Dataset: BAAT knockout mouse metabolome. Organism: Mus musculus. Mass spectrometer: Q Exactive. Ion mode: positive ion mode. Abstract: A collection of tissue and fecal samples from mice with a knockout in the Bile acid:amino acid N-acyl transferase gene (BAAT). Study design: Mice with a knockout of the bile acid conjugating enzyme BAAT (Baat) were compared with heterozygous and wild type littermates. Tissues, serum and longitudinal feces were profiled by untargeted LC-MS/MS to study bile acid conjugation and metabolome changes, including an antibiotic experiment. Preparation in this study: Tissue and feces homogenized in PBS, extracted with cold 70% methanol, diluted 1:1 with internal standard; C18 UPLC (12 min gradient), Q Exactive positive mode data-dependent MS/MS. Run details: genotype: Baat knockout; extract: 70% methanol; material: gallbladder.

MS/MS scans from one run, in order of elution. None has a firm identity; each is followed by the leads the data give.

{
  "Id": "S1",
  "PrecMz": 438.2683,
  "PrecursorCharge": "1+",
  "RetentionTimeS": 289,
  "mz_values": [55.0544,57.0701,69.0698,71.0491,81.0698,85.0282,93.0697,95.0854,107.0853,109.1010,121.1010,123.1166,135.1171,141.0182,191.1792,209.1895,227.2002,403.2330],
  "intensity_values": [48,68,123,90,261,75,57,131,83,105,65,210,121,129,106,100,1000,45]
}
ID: Tentative formulas, best first: C20H40NO9+, score 0.77. If right, neutral C20H36O9, [M+NH4]+. If C20H40NO9+: assigned ions: 403.2330 C20H35O8+, 227.2002 C14H27O2+, 209.1895 C14H25O+, 191.1792 C14H23+, 141.0182 C6H5O4+, 135.1171 C10H15+, 123.1166 C9H15+, 121.1010 C9H13+, 109.1010 C8H13+, 107.0853 C8H11+, 95.0854 C7H11+, 93.0697 C7H9+, 85.0282 C4H5O2+, 81.0698 C6H9+, 71.0491 C4H7O+, 69.0698 C5H9+, 57.0701 C4H9+, 55.0544 C4H7+.

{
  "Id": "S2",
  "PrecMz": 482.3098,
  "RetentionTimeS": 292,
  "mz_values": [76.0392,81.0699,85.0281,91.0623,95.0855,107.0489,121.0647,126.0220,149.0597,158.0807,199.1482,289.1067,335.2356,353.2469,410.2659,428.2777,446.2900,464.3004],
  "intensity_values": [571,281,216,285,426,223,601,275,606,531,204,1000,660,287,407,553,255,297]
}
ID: Likely formula C26H43NO7 ([M+H]+, ion C26H44NO7+). Class: Steroids and steroid derivatives. This scan alone may not settle the call.
Peaks: 76.0392 C2H6NO2+ | 81.0699 C6H9+ | 85.0281 C4H5O2+ | 95.0855 C7H11+ | 107.0489 C7H7O+ | 121.0647 C8H9O+ | 149.0597 C9H9O2+ | 158.0807 C7H12NO3+ | 199.1482 C15H19+ | 335.2356 C24H31O+ | 353.2469 C24H33O2+ | 410.2659 C23H38O6+• | 428.2777 C26H38NO4+ | 446.2900 C26H40NO5+ | 464.3004 C26H42NO6+

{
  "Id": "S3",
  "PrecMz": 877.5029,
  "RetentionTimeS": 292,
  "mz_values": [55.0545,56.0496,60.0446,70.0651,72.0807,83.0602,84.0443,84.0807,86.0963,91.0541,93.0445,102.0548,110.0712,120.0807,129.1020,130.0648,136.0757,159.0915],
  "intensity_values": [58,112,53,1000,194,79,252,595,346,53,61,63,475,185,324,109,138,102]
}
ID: Low-mass fragments fit 159.0915 C10H11N2+, 136.0757 C8H10NO+, 130.0648 C9H8N+, 129.1020 C6H13N2O+, 120.0807 C8H10N+, 110.0712 C5H8N3+, 102.0548 C4H8NO2+, 93.0445 C5H5N2+, 91.0541 C7H7+, 86.0963 C5H12N+, 84.0807 C5H10N+, 84.0443 C4H6NO+, 83.0602 C4H7N2+, 72.0807 C4H10N+, 70.0651 C4H8N+, 60.0446 C2H6NO+, 56.0496 C3H6N+, 55.0545 C4H7+.

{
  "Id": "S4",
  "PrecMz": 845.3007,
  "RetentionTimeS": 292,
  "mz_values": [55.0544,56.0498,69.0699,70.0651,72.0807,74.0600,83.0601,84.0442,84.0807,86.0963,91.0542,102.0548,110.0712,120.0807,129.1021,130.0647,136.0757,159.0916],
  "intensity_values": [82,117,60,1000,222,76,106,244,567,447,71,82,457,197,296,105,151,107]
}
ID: Low-mass fragments fit 159.0916 C10H11N2+, 136.0757 C8H10NO+, 130.0647 C9H8N+, 129.1021 C6H13N2O+, 120.0807 C8H10N+, 110.0712 C5H8N3+, 102.0548 C4H8NO2+, 91.0542 C7H7+, 86.0963 C5H12N+, 84.0807 C5H10N+, 84.0442 C4H6NO+, 83.0601 C4H7N2+, 74.0600 C3H8NO+, 72.0807 C4H10N+, 70.0651 C4H8N+, 69.0699 C5H9+, 56.0498 C3H6N+, 55.0544 C4H7+.

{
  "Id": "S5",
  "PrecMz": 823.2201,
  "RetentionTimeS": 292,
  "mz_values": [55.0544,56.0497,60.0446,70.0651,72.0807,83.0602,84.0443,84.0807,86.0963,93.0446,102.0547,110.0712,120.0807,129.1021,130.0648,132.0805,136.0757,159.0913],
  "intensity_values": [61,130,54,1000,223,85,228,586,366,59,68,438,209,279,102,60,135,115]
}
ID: Low-mass fragments fit 159.0913 C10H11N2+, 136.0757 C8H10NO+, 132.0805 C9H10N+, 130.0648 C9H8N+, 129.1021 C6H13N2O+, 120.0807 C8H10N+, 110.0712 C5H8N3+, 102.0547 C4H8NO2+, 93.0446 C5H5N2+, 86.0963 C5H12N+, 84.0807 C5H10N+, 84.0443 C4H6NO+, 83.0602 C4H7N2+, 72.0807 C4H10N+, 70.0651 C4H8N+, 60.0446 C2H6NO+, 56.0497 C3H6N+, 55.0544 C4H7+.

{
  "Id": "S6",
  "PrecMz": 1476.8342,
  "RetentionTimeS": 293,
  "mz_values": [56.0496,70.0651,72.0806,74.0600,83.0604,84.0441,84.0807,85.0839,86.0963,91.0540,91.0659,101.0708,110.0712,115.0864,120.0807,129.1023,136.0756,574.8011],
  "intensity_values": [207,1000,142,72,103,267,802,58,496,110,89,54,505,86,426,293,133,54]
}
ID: Low-mass fragments fit 136.0756 C8H10NO+, 129.1023 C6H13N2O+, 120.0807 C8H10N+, 115.0864 C5H11N2O+, 110.0712 C5H8N3+, 101.0708 C4H9N2O+, 91.0540 C7H7+, 86.0963 C5H12N+, 84.0807 C5H10N+, 84.0441 C4H6NO+, 83.0604 C4H7N2+, 74.0600 C3H8NO+, 72.0806 C4H10N+, 70.0651 C4H8N+, 56.0496 C3H6N+.

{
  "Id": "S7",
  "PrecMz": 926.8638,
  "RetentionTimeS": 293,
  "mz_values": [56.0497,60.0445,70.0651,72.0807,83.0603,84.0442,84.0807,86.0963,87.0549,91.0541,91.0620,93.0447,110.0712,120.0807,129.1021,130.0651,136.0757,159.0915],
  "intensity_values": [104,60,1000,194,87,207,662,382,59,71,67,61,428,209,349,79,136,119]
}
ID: Low-mass fragments fit 159.0915 C10H11N2+, 136.0757 C8H10NO+, 130.0651 C9H8N+, 129.1021 C6H13N2O+, 120.0807 C8H10N+, 110.0712 C5H8N3+, 93.0447 C5H5N2+, 91.0541 C7H7+, 87.0549 C3H7N2O+, 86.0963 C5H12N+, 84.0807 C5H10N+, 84.0442 C4H6NO+, 83.0603 C4H7N2+, 72.0807 C4H10N+, 70.0651 C4H8N+, 60.0445 C2H6NO+, 56.0497 C3H6N+.

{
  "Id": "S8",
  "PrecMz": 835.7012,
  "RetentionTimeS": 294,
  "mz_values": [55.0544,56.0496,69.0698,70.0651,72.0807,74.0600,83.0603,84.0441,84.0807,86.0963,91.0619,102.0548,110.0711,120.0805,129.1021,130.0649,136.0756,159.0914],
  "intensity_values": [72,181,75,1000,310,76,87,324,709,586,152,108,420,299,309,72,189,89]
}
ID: Low-mass fragments fit 159.0914 C10H11N2+, 136.0756 C8H10NO+, 130.0649 C9H8N+, 129.1021 C6H13N2O+, 120.0805 C8H10N+, 110.0711 C5H8N3+, 102.0548 C4H8NO2+, 86.0963 C5H12N+, 84.0807 C5H10N+, 84.0441 C4H6NO+, 83.0603 C4H7N2+, 74.0600 C3H8NO+, 72.0807 C4H10N+, 70.0651 C4H8N+, 69.0698 C5H9+, 56.0496 C3H6N+, 55.0544 C4H7+.

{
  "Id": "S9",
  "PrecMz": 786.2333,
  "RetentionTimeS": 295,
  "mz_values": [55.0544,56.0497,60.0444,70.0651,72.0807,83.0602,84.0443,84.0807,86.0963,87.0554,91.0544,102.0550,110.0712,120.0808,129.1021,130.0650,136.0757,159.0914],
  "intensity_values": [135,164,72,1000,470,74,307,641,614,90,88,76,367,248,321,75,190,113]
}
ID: Low-mass fragments fit 159.0914 C10H11N2+, 136.0757 C8H10NO+, 130.0650 C9H8N+, 129.1021 C6H13N2O+, 120.0808 C8H10N+, 110.0712 C5H8N3+, 102.0550 C4H8NO2+, 91.0544 C7H7+, 87.0554 C3H7N2O+, 86.0963 C5H12N+, 84.0807 C5H10N+, 84.0443 C4H6NO+, 83.0602 C4H7N2+, 72.0807 C4H10N+, 70.0651 C4H8N+, 60.0444 C2H6NO+, 56.0497 C3H6N+, 55.0544 C4H7+.

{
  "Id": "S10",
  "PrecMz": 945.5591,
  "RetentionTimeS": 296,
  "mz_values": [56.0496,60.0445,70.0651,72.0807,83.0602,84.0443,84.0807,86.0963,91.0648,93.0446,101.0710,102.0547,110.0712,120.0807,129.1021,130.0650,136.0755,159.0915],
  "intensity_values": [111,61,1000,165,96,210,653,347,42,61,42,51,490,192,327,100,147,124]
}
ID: Low-mass fragments fit 159.0915 C10H11N2+, 136.0755 C8H10NO+, 130.0650 C9H8N+, 129.1021 C6H13N2O+, 120.0807 C8H10N+, 110.0712 C5H8N3+, 102.0547 C4H8NO2+, 93.0446 C5H5N2+, 86.0963 C5H12N+, 84.0807 C5H10N+, 84.0443 C4H6NO+, 83.0602 C4H7N2+, 72.0807 C4H10N+, 70.0651 C4H8N+, 60.0445 C2H6NO+, 56.0496 C3H6N+.

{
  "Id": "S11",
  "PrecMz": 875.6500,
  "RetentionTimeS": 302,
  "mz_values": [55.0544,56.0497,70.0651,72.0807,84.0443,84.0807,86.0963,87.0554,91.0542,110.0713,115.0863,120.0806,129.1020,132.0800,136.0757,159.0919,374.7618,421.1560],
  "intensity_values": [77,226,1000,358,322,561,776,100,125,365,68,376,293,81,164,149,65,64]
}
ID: Low-mass fragments fit 159.0919 C10H11N2+, 136.0757 C8H10NO+, 132.0800 C9H10N+, 129.1020 C6H13N2O+, 120.0806 C8H10N+, 115.0863 C5H11N2O+, 110.0713 C5H8N3+, 91.0542 C7H7+, 87.0554 C3H7N2O+, 86.0963 C5H12N+, 84.0807 C5H10N+, 84.0443 C4H6NO+, 72.0807 C4H10N+, 70.0651 C4H8N+, 56.0497 C3H6N+, 55.0544 C4H7+.

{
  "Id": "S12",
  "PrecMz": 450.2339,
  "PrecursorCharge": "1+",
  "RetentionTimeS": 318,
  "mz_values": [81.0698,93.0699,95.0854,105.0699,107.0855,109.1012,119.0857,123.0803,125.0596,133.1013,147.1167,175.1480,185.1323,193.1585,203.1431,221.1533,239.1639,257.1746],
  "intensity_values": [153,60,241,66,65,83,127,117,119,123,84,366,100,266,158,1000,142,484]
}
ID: Tentative formulas, best first: C20H36NO10+, score 0.56. If C20H36NO10+: peaks explained: 257.1746 C14H25O4+, 239.1639 C14H23O3+, 221.1533 C14H21O2+, 203.1431 C14H19O+, 193.1585 C13H21O+, 185.1323 C14H17+, 175.1480 C13H19+, 147.1167 C11H15+, 133.1013 C10H13+, 125.0596 C7H9O2+, 123.0803 C8H11O+, 119.0857 C9H11+, 109.1012 C8H13+, 107.0855 C8H11+, 105.0699 C8H9+, 95.0854 C7H11+, 93.0699 C7H9+, 81.0698 C6H9+.

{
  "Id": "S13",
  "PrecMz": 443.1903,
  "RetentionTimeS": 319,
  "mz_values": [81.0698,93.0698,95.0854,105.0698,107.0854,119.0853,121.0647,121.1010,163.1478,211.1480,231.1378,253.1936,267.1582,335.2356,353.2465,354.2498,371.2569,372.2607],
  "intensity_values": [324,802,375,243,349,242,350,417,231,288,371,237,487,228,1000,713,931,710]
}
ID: Best ion formula, uncertain: C21H31O10+.
Peaks: 81.0698 C6H9+ | 93.0698 C7H9+ | 95.0854 C7H11+ | 105.0698 C8H9+ | 107.0854 C8H11+ | 119.0853 C9H11+ | 121.0647 C8H9O+ | 121.1010 C9H13+ | 163.1478 C12H19+ | 211.1480 C16H19+ | 231.1378 C15H19O2+ | 253.1936 C19H25+ | 267.1582 C15H23O4+

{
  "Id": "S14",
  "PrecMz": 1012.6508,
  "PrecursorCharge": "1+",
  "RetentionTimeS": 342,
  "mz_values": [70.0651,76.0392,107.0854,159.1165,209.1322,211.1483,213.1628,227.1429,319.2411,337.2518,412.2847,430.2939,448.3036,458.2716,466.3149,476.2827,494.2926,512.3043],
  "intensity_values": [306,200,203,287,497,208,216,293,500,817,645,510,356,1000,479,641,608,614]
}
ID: Low-mass fragments fit 159.1165 C12H15+, 107.0854 C8H11+, 76.0392 C2H6NO2+, 70.0651 C4H8N+.

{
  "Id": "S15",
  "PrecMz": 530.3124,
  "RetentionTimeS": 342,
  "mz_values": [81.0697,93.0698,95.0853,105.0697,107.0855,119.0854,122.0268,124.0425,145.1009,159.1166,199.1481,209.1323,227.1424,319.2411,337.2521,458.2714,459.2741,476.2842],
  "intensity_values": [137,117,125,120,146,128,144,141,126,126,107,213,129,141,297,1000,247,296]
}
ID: Low-mass fragments fit 159.1166 C12H15+, 145.1009 C11H13+, 119.0854 C9H11+, 107.0855 C8H11+, 105.0697 C8H9+, 95.0853 C7H11+, 93.0698 C7H9+, 81.0697 C6H9+. Tentative formulas, best first: C27H48NO7S+, score 0.30.
